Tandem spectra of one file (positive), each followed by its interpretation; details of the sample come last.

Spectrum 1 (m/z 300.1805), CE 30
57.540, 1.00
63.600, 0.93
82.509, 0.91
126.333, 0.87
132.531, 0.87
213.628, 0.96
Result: Tentative composition C15H26NO5+. A better scan would help confirm this. Some main peaks are unassigned, so the spectrum may be mixed. RT 15.3 min.

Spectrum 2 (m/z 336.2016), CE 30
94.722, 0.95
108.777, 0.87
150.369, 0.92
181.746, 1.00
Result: Tentative composition C15H30NO7+. Another ion of the same compound would help confirm this. Some main peaks are unassigned, so the spectrum may be mixed. RT 15.3 min.

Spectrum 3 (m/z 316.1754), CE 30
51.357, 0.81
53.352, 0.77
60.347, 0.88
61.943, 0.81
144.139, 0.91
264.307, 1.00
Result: Tentative composition C15H26NO6+. Another ion of the same compound would help confirm this. Some main peaks are unassigned, so the spectrum may be mixed. The spectrum may be mixed. RT 15.3 min.

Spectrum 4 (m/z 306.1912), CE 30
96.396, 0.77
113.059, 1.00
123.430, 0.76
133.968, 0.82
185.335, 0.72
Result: Tentative composition C14H28NO6+. A better scan would help confirm this. Some main peaks are unassigned, so the spectrum may be mixed. RT 15.3 min.

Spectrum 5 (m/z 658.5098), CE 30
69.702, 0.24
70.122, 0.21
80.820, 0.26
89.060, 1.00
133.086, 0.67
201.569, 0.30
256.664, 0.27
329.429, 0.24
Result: Tentative composition C33H72NO11+. RT 15.3 min.
Peaks: m/z 89.060 C4H9O2+; m/z 133.086 C6H13O3+
Possible structures for C33H68O11 [M+NH4]+ (probability): C13-Alcohol-10-ethoxylate, CCCCCCCCCCCCCOCCOCCOCCOCCOCCOCCOCCOCCOCCOCCO, p=0.10; not listed, p=0.90

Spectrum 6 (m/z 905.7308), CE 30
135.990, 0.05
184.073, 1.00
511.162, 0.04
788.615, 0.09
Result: A weak lead: PS O-44:1, C50H98NO9P, [M+NH4]+. RT 15.3 min.
Peaks: m/z 184.073 C5H15NO4P+; m/z 788.615 C44H87NO8P+

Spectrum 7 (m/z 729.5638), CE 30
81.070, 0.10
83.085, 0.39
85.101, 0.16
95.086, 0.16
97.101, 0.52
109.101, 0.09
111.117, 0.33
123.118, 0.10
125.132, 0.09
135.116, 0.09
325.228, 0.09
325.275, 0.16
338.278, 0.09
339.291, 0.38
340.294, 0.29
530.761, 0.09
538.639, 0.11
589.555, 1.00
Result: Tentative composition C41H79NO7P+. The selected precursor is its M+1 isotope peak. RT 15.3 min.

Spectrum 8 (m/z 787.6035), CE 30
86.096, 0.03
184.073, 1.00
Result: The ion is C44H85NO8P+. Class: Glycerophospholipids. The selected precursor is its M+1 isotope peak. RT 15.3 min.

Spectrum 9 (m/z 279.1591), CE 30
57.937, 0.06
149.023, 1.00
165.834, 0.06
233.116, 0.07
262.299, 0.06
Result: Ion C16H23O4+, likely [M+H]+ of C16H22O4; structure open. Class: Benzene and substituted derivatives. RT 15.3 min.
Peaks: m/z 149.023 C8H5O3+; m/z 233.116 C14H17O3+ (C2H6O lost)
Possible structures for C16H22O4 [M+H]+ (probability): Dibutyl phthalate, CCCCOC(=O)c1ccccc1C(=O)OCCCC, p=0.34; Octyl hydrogen phthalate, CCCCCCCCOC(=O)c1ccccc1C(=O)O, p=0.05; Diisobutyl phthalate, CC(C)COC(=O)c1ccccc1C(=O)OCC(C)C, p=0.05; not listed, p=0.56

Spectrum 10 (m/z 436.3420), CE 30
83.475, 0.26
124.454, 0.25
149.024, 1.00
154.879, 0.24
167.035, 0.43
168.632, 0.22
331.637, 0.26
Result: The ion is C26H46NO4+. RT 15.3 min.

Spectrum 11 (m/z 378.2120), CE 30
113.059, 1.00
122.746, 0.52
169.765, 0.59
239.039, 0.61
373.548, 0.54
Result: Tentative composition C17H32NO8+. A better scan would help confirm this. Some main peaks are unassigned, so the spectrum may be mixed. RT 15.3 min.

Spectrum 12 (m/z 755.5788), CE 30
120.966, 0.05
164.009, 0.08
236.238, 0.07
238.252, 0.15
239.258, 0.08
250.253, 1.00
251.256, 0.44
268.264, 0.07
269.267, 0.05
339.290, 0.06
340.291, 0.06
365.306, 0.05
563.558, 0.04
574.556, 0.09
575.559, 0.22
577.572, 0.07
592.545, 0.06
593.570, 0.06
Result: Tentative composition C43H81NO7P+. The selected precursor is its M+1 isotope peak. RT 15.3 min.

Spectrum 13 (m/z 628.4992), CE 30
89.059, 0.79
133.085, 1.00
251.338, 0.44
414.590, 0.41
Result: Tentatively CCCCCCCCCCCCCCOCCOCCOCCOCCOCCOCCOCCOCCOCCO or a related isomer (C32H66O10, [M+NH4]+). Class: Organooxygen compounds. RT 15.3 min.
Peaks: m/z 89.059 C4H9O2+; m/z 133.085 C6H13O3+
Possible structures for C32H66O10 [M+NH4]+ (probability): CCCCCCCCCCCCCCOCCOCCOCCOCCOCCOCCOCCOCCOCCO, p=0.65; not listed, p=0.35

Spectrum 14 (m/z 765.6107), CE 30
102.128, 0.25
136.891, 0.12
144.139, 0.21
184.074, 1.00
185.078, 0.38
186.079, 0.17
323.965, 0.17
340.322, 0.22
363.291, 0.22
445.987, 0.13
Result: Tentative composition C41H86N2O8P+. RT 15.3 min.
Peaks: m/z 102.128 C6H16N+; m/z 144.139 C8H18NO+; m/z 184.074 C5H15NO4P+

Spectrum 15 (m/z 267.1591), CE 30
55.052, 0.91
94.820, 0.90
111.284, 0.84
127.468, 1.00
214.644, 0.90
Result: The ion is C15H23O4+. A better scan would help confirm this. Some main peaks are unassigned, so the spectrum may be mixed. RT 15.3 min.

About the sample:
Organism: Caenorhabditis elegans
Instrument: Thermo Orbitrap ID-X Tribrid
Sample metadata: genotype: osm-8(dr170) ptr-23(dr180) double mutant; method: positive mode lipidomics, C18; material: whole worms (day 1 adults); medium: NGM plates with OP50, 51 mM NaCl; time: day 1 adult; chromatography: Reversed phase; Thermo Accucore Vanquish C18+ UHPLC (100 x 2.1mm, 1.5um)
Study: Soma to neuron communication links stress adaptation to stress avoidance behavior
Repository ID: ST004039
